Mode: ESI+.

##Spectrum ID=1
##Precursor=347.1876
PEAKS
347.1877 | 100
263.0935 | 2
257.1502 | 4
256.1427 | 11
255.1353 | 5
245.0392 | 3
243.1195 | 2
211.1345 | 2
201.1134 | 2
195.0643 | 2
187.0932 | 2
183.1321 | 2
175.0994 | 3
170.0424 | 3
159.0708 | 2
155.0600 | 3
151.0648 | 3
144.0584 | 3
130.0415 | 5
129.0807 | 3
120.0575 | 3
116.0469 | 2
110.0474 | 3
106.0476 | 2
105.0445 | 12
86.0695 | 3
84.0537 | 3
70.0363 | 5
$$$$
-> Fragments with one fitting formula: 105.0445 C6H5N2+. Formula: undetermined. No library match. It comes off at 2.5 min.

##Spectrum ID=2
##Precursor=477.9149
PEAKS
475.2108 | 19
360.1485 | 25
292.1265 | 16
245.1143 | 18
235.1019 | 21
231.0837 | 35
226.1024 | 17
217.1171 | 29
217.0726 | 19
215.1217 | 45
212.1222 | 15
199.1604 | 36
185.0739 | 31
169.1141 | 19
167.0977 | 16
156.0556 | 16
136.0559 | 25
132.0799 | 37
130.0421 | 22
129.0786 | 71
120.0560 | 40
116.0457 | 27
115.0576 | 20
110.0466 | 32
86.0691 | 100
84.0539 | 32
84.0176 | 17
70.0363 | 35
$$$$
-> Fragments with one fitting formula: 156.0556 C9H6N3+, 132.0799 C9H10N+. Formula: undetermined. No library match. It comes off at 2.5 min.

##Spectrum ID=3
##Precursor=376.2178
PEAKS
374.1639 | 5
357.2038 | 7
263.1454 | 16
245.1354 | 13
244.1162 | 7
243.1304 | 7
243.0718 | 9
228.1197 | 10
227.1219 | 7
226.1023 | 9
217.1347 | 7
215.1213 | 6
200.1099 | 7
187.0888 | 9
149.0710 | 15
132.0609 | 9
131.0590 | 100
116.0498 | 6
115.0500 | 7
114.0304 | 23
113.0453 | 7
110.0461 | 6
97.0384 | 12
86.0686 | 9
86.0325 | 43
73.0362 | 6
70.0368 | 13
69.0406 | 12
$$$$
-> Fragments with one fitting formula: 116.0498 C8H6N+, 115.0500 C4H7N2O2+. Formula: undetermined. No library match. It comes off at 2.7 min.

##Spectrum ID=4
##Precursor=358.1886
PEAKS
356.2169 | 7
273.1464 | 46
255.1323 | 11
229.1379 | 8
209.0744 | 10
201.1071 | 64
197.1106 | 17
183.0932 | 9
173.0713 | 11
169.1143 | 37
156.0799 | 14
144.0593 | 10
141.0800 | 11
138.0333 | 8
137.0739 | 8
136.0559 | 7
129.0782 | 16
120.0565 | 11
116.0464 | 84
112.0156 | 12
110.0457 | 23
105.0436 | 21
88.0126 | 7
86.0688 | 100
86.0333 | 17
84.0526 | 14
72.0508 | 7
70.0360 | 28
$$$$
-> Fragments with one fitting formula: 156.0799 C11H10N+. Formula: undetermined. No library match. It comes off at 2.8 min.

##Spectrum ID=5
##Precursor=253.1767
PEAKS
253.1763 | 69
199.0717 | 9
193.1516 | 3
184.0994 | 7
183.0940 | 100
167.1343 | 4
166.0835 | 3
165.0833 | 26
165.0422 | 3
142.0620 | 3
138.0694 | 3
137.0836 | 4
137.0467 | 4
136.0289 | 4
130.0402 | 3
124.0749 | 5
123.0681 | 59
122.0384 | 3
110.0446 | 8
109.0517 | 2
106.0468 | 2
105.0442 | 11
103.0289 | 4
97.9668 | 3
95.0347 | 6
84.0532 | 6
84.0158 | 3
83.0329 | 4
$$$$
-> Fragments with one fitting formula: 95.0347 C3H3N4+. Formula: undetermined. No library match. It comes off at 2.8 min.

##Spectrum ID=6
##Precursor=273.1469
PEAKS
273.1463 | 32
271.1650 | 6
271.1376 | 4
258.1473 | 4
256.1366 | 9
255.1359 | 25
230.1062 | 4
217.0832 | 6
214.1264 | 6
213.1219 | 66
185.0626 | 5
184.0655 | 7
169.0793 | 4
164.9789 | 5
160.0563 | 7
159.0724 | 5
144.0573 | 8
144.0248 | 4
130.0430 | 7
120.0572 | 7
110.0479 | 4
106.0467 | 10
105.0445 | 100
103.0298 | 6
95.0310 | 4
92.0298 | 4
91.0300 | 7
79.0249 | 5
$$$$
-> Losses from the precursor: H2O to 255.1359. Formula: undetermined. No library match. It comes off at 2.9 min.

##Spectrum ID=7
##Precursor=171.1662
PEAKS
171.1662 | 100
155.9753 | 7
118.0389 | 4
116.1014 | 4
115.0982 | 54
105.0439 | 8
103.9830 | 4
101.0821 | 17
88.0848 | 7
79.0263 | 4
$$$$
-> Formula: undetermined. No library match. It comes off at 3.0 min.

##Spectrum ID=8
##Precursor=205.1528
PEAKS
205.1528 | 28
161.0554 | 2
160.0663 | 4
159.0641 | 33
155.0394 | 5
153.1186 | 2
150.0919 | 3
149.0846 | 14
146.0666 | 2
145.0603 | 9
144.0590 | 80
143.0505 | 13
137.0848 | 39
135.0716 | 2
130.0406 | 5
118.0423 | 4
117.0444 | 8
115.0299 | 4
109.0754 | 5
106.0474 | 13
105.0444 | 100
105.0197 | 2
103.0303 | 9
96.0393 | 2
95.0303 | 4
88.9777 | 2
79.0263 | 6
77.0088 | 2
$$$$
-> Formula: undetermined. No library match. It comes off at 3.1 min.

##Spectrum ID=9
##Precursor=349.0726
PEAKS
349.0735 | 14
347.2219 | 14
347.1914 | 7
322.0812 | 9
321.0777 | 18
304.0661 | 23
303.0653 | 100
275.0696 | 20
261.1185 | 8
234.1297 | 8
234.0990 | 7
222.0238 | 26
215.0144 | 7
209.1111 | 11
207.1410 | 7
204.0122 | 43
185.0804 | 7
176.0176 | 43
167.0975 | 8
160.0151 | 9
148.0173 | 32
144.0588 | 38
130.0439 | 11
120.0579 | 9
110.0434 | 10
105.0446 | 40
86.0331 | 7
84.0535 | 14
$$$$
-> Losses from the precursor: CO to 321.0777, CH2O2 to 303.0653. Fragments with one fitting formula: 105.0446 C6H5N2+. Formula: undetermined. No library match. It comes off at 3.1 min.

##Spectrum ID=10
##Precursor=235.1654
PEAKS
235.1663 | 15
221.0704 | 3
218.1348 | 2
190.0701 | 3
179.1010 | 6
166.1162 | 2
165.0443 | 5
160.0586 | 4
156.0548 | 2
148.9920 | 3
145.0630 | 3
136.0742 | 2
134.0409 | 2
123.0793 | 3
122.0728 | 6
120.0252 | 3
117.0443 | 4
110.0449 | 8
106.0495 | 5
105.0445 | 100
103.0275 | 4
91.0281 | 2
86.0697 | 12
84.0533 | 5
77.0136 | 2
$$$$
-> Candidate ion formulas, none certain: C10H23N2O4+ (score 0.13, explains 40%). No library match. It comes off at 3.1 min.

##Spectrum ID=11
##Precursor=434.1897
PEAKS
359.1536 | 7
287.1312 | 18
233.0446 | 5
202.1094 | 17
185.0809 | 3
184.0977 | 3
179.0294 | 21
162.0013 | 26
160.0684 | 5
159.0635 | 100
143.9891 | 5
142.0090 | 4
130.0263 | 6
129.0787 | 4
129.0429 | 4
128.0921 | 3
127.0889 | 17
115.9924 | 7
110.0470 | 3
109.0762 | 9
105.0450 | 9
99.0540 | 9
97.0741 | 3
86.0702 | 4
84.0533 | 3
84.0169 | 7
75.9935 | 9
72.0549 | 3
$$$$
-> Fragments with one fitting formula: 109.0762 C6H9N2+, 105.0450 C6H5N2+. Formula: undetermined. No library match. It comes off at 3.1 min.

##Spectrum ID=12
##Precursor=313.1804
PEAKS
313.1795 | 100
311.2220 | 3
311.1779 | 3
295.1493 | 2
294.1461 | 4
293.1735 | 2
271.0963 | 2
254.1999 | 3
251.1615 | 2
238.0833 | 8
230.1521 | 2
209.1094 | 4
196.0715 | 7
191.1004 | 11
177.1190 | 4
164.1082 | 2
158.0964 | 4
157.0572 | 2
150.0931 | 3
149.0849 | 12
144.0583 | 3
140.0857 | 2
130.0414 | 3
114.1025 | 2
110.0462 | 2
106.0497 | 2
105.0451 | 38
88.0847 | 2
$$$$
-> Fragments with one fitting formula: 114.1025 C5H12N3+, 105.0451 C6H5N2+. Formula: undetermined. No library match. It comes off at 3.2 min.

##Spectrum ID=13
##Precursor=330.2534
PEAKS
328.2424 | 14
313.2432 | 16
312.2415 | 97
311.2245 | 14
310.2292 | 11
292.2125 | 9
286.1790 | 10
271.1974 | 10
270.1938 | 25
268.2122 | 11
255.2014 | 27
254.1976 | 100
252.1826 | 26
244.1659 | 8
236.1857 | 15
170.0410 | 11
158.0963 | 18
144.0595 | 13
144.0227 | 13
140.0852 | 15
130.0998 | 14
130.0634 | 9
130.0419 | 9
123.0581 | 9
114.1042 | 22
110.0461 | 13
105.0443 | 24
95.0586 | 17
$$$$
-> Losses from the precursor: H2O to 312.2415. Fragments with one fitting formula: 158.0963 C11H12N+, 105.0443 C6H5N2+. Formula: undetermined. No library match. It comes off at 3.2 min.

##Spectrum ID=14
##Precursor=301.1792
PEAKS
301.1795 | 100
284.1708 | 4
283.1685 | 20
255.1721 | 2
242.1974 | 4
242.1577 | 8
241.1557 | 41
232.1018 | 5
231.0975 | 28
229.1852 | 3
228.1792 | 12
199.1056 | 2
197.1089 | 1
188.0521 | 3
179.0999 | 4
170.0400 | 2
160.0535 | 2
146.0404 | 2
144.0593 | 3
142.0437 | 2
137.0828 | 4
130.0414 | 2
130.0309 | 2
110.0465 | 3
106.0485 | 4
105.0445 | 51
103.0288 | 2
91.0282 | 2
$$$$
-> Losses from the precursor: H2O to 283.1685. Formula: undetermined. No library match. It comes off at 3.2 min.

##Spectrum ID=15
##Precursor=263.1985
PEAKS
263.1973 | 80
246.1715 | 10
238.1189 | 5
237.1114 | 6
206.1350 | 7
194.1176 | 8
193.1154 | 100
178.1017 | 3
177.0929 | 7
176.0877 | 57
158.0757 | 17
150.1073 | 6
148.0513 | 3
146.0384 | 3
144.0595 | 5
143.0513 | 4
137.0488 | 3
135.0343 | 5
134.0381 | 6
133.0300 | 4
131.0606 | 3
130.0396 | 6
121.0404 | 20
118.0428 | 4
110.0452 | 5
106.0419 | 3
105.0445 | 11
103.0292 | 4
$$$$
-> Formula: undetermined. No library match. It comes off at 3.2 min.

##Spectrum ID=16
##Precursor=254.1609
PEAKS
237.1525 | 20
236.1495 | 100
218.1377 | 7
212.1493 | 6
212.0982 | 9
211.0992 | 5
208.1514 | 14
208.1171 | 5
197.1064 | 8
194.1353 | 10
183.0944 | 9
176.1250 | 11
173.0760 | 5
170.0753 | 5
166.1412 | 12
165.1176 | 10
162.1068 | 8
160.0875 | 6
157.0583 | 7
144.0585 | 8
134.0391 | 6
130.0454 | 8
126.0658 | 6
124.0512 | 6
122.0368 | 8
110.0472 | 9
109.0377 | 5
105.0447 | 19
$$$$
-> Losses from the precursor: H2O to 236.1495. Fragments with one fitting formula: 126.0658 C5H8N3O+, 105.0447 C6H5N2+. Candidate ion formulas, none certain: C10H24NO6+ (score 0.29, explains 26%); C11H20N5O2+ (score 0.28, explains 36%). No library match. It comes off at 3.3 min.

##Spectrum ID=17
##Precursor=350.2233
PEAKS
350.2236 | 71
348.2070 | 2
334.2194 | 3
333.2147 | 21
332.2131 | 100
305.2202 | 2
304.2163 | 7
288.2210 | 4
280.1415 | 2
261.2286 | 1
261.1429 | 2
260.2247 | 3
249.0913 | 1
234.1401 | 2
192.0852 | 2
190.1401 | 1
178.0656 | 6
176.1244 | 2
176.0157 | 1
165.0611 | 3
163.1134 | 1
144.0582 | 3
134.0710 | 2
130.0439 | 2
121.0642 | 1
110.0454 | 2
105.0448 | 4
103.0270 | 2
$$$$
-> Losses from the precursor: H2O to 332.2131. Candidate ion formulas, none certain: C22H28N3O+ (score 0.90, explains 50%). If right, neutral C22H27N3O, [M+H]+. Under C22H28N3O+: assigned ions: 332.2131 C22H26N3+, 178.0656 C13H8N+, 105.0448 C6H5N2+. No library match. It comes off at 3.3 min.

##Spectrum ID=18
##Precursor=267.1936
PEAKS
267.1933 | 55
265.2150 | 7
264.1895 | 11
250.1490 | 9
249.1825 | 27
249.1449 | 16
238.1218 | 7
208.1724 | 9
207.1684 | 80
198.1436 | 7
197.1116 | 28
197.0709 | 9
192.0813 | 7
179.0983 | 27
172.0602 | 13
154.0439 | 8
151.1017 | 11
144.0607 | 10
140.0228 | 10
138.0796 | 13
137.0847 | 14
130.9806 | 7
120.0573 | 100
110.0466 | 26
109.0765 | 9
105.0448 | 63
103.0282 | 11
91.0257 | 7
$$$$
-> Losses from the precursor: H2O to 249.1825. Formula: undetermined. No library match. It comes off at 3.3 min.

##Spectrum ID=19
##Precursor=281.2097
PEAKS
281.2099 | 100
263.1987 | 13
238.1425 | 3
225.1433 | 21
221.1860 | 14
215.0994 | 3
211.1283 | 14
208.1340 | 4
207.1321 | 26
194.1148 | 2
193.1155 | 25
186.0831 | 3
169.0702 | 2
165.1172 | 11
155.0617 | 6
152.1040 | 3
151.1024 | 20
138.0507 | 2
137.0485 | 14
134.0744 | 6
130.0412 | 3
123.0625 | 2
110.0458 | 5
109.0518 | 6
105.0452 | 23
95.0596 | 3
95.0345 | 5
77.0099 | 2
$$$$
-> Losses from the precursor: H2O to 263.1987. Fragments with one fitting formula: 95.0345 C3H3N4+. Formula: undetermined. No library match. It comes off at 3.4 min.

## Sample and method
Species: Xerocomellus atropurpureus
Instrument: impact HD
Extract: methanol
Material: mushroom fruiting body tissue
Setting: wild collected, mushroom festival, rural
Title: Mount Pisgah Mushrooms 2019 Samples
Repository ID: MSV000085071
